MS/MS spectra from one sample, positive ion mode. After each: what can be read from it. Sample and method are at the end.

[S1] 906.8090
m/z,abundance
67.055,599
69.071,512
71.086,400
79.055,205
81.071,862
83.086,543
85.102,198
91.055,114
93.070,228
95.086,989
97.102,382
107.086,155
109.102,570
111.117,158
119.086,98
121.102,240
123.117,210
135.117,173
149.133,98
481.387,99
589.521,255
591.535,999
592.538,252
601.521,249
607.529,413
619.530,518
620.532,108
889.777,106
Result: Fragments with one fitting formula: 149.133 C11H17+, 135.117 C10H15+, 123.117 C9H15+, 121.102 C9H13+, 119.086 C9H11+, 111.117 C8H15+, 109.102 C8H13+, 107.086 C8H11+, 97.102 C7H13+, 95.086 C7H11+, 93.070 C7H9+, 91.055 C7H7+, 85.102 C6H13+, 83.086 C6H11+, 81.071 C6H9+, 79.055 C6H7+, 71.086 C5H11+, 69.071 C5H9+, 67.055 C5H7+. No formula scored well. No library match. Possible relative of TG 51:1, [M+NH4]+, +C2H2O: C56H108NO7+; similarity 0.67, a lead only. Eluted at 12.6 min.

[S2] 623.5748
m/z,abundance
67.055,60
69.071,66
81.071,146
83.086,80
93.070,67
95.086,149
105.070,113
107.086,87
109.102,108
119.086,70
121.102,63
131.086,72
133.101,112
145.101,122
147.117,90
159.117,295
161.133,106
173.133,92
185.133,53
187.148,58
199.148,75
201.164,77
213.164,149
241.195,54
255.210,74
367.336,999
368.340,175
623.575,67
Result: Tentative composition C43H75O2+. Eluted at 12.6 min.
Structure candidates, most likely first: 17% CCCCCCCCCCCCCCCC(=O)OC1CCC2(C)C(=CC=C3C2CCC2(C)C3CCC2C(C)CCCC(C)C)C1 as [M+H]+ | 4% CCCCCCCCCCCCCCCC(=O)OC1CCC2(C)C3CCC4(C)C(C(C)CCCC(C)C)CCC4C3CC3OC32C1 as [M+H-H2O]+ | 79% something else
Assigned peaks: 67.055 C5H7+ | 69.071 C5H9+ | 81.071 C6H9+ | 83.086 C6H11+ | 93.070 C7H9+ | 95.086 C7H11+ | 105.070 C8H9+ | 107.086 C8H11+ | 109.102 C8H13+ | 119.086 C9H11+ | 121.102 C9H13+ | 131.086 C10H11+ | 133.101 C10H13+ | 145.101 C11H13+ | 147.117 C11H15+ | 159.117 C12H15+ | 161.133 C12H17+ | 173.133 C13H17+ | 185.133 C14H17+ | 187.148 C14H19+ | 199.148 C15H19+ | 201.164 C15H21+ | 213.164 C16H21+ | 241.195 C18H25+ | 255.210 C19H27+ | 367.336 C27H43+ | 623.575 precursor

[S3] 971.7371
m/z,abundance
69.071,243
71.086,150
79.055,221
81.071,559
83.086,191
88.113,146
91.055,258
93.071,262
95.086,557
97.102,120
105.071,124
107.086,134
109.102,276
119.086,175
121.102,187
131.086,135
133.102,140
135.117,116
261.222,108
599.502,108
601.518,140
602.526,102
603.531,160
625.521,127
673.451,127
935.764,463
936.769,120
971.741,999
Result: Mass differences fit HCl to 935.764. Fragments with one fitting formula: 135.117 C10H15+, 133.102 C10H13+, 131.086 C10H11+, 121.102 C9H13+, 119.086 C9H11+, 109.102 C8H13+, 107.086 C8H11+, 105.071 C8H9+, 97.102 C7H13+, 95.086 C7H11+, 93.071 C7H9+, 91.055 C7H7+, 88.113 C5H14N+, 83.086 C6H11+, 81.071 C6H9+, 79.055 C6H7+, 71.086 C5H11+, 69.071 C5H9+. No formula scored well. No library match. Eluted at 12.6 min.

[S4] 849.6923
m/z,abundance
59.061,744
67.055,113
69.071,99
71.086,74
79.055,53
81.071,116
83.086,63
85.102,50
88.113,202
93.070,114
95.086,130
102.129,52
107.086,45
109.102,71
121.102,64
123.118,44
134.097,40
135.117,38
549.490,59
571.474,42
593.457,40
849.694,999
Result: The ion is C53H94NaO6+. Eluted at 12.6 min.

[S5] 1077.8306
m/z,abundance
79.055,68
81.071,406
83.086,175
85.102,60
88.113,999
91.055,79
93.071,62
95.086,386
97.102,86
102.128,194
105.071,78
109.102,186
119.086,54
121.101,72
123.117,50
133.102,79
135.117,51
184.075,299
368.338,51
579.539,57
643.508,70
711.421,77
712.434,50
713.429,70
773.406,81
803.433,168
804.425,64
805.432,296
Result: Fragments with one fitting formula: 135.117 C10H15+, 133.102 C10H13+, 123.117 C9H15+, 121.101 C9H13+, 119.086 C9H11+, 109.102 C8H13+, 105.071 C8H9+, 102.128 C6H16N+, 97.102 C7H13+, 95.086 C7H11+, 93.071 C7H9+, 91.055 C7H7+, 88.113 C5H14N+, 85.102 C6H13+, 83.086 C6H11+, 81.071 C6H9+, 79.055 C6H7+. No formula scored well. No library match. Eluted at 12.6 min.

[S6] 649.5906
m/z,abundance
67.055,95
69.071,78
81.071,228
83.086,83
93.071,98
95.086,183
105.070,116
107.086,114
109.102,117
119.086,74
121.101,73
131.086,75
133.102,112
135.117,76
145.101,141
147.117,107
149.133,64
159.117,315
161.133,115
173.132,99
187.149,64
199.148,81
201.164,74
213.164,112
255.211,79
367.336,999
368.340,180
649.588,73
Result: Tentative composition C45H77O2+. Eluted at 12.6 min.
Assigned peaks: 67.055 C5H7+ | 69.071 C5H9+ | 81.071 C6H9+ | 83.086 C6H11+ | 93.071 C7H9+ | 95.086 C7H11+ | 105.070 C8H9+ | 107.086 C8H11+ | 109.102 C8H13+ | 119.086 C9H11+ | 121.101 C9H13+ | 131.086 C10H11+ | 133.102 C10H13+ | 135.117 C10H15+ | 145.101 C11H13+ | 147.117 C11H15+ | 149.133 C11H17+ | 159.117 C12H15+ | 161.133 C12H17+ | 173.132 C13H17+ | 187.149 C14H19+ | 199.148 C15H19+ | 201.164 C15H21+ | 213.164 C16H21+ | 255.211 C19H27+ | 367.336 C27H43+ | 649.588 precursor

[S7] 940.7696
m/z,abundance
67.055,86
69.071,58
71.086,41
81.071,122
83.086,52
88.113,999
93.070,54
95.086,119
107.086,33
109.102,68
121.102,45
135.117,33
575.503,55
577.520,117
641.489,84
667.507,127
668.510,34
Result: Fragments with one fitting formula: 109.102 C8H13+, 95.086 C7H11+, 93.070 C7H9+, 88.113 C5H14N+, 83.086 C6H11+, 81.071 C6H9+, 69.071 C5H9+, 67.055 C5H7+. No formula scored well. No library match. Eluted at 12.6 min.

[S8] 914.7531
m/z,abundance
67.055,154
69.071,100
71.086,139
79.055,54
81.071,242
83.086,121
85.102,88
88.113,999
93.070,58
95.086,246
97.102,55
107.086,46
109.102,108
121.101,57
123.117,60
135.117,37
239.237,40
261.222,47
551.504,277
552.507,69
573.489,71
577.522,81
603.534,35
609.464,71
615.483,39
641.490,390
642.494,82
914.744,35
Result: Fragments with one fitting formula: 123.117 C9H15+, 121.101 C9H13+, 109.102 C8H13+, 97.102 C7H13+, 95.086 C7H11+, 93.070 C7H9+, 88.113 C5H14N+, 85.102 C6H13+, 83.086 C6H11+, 81.071 C6H9+, 79.055 C6H7+, 71.086 C5H11+, 69.071 C5H9+, 67.055 C5H7+. No formula scored well. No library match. Eluted at 12.6 min.

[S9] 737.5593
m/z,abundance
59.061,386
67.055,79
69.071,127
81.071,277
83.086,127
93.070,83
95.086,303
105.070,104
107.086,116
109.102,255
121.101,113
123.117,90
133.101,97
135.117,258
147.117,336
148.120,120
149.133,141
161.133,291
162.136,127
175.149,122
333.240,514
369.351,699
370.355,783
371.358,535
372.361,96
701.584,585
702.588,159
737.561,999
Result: Mass differences fit HCl to 701.584. Fragments with one fitting formula: 161.133 C12H17+, 149.133 C11H17+, 147.117 C11H15+, 135.117 C10H15+, 133.101 C10H13+, 123.117 C9H15+, 121.101 C9H13+, 109.102 C8H13+, 107.086 C8H11+, 105.070 C8H9+, 95.086 C7H11+, 93.070 C7H9+, 83.086 C6H11+, 81.071 C6H9+, 69.071 C5H9+, 67.055 C5H7+, 59.061 C2H7N2+. No formula scored well. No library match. Eluted at 12.6 min.

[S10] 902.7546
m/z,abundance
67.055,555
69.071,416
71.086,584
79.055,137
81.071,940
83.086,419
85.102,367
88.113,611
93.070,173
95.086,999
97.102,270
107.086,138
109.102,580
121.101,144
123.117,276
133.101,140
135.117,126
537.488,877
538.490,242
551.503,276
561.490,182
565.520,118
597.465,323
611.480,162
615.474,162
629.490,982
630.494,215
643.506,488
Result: Fragments with one fitting formula: 135.117 C10H15+, 133.101 C10H13+, 123.117 C9H15+, 121.101 C9H13+, 109.102 C8H13+, 107.086 C8H11+, 97.102 C7H13+, 95.086 C7H11+, 93.070 C7H9+, 88.113 C5H14N+, 85.102 C6H13+, 83.086 C6H11+, 81.071 C6H9+, 79.055 C6H7+, 71.086 C5H11+, 69.071 C5H9+, 67.055 C5H7+. No formula scored well. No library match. Eluted at 12.6 min.

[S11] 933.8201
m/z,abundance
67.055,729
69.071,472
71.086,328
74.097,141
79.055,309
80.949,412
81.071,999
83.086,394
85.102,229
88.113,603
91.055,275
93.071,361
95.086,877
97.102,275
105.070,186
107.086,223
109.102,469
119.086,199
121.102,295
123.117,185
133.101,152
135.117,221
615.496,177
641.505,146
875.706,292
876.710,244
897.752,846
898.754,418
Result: Tentative composition C57H109N2O7+. This ion alone may not settle the call. Eluted at 12.6 min.
Assigned peaks: 67.055 C5H7+ | 69.071 C5H9+ | 71.086 C5H11+ | 74.097 C4H12N+ | 79.055 C6H7+ | 81.071 C6H9+ | 83.086 C6H11+ | 85.102 C6H13+ | 88.113 C5H14N+ | 91.055 C7H7+ | 93.071 C7H9+ | 95.086 C7H11+ | 97.102 C7H13+ | 105.070 C8H9+ | 107.086 C8H11+ | 109.102 C8H13+ | 119.086 C9H11+ | 121.102 C9H13+ | 123.117 C9H15+ | 133.101 C10H13+ | 135.117 C10H15+ | 615.496 C34H67N2O7+

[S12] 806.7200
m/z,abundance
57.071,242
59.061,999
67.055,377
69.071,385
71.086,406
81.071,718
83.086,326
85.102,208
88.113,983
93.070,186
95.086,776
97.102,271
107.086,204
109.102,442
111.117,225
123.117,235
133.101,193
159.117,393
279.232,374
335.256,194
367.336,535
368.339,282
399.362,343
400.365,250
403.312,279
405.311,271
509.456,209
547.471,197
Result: Tentative composition C50H96NO6+. Eluted at 12.6 min.
Assigned peaks: 57.071 C4H9+ | 67.055 C5H7+ | 69.071 C5H9+ | 71.086 C5H11+ | 81.071 C6H9+ | 83.086 C6H11+ | 85.102 C6H13+ | 93.070 C7H9+ | 95.086 C7H11+ | 97.102 C7H13+ | 107.086 C8H11+ | 109.102 C8H13+ | 111.117 C8H15+ | 123.117 C9H15+ | 133.101 C10H13+ | 159.117 C12H15+ | 279.232 C18H31O2+ | 367.336 C27H43+ | 399.362 C28H47O+ | 509.456 C32H61O4+ | 547.471 C35H63O4+

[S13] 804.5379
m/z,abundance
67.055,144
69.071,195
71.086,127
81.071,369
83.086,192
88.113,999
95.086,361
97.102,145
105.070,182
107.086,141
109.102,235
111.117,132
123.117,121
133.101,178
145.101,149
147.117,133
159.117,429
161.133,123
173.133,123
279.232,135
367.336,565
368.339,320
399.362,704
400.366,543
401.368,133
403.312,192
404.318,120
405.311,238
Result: Fragments with one fitting formula: 173.133 C13H17+, 161.133 C12H17+, 159.117 C12H15+, 147.117 C11H15+, 145.101 C11H13+, 133.101 C10H13+, 123.117 C9H15+, 111.117 C8H15+, 109.102 C8H13+, 107.086 C8H11+, 105.070 C8H9+, 97.102 C7H13+, 95.086 C7H11+, 88.113 C5H14N+, 83.086 C6H11+, 81.071 C6H9+, 71.086 C5H11+, 69.071 C5H9+, 67.055 C5H7+. No formula scored well. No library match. Eluted at 12.6 min.

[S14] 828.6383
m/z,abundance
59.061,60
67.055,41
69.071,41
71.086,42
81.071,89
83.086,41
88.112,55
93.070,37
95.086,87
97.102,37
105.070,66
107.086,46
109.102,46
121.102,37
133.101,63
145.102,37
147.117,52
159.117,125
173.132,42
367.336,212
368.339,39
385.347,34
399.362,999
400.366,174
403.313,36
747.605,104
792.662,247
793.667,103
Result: Mass differences fit HCl to 792.662. Fragments with one fitting formula: 159.117 C12H15+, 147.117 C11H15+, 133.101 C10H13+, 105.070 C8H9+, 95.086 C7H11+, 88.112 C5H14N+, 81.071 C6H9+, 59.061 C2H7N2+. No formula scored well. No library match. Eluted at 12.6 min.

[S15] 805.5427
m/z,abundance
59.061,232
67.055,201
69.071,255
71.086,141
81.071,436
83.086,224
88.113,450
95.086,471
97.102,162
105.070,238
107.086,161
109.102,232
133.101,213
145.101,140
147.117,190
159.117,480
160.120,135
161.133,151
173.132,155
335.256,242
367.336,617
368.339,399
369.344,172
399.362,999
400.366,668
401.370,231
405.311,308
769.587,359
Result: Tentative composition C48H76NaO8+. The selected precursor is its M+2 isotope peak. Eluted at 12.6 min.

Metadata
Source: Homo sapiens
Study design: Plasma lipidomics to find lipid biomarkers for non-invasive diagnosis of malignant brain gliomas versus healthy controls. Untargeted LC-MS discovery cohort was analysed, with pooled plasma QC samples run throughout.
Material: plasma
Extract: chloroform/methanol (2:1)
Data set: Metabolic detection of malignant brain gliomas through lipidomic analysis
Tags: Malignant brain gliomas, Lipidomics
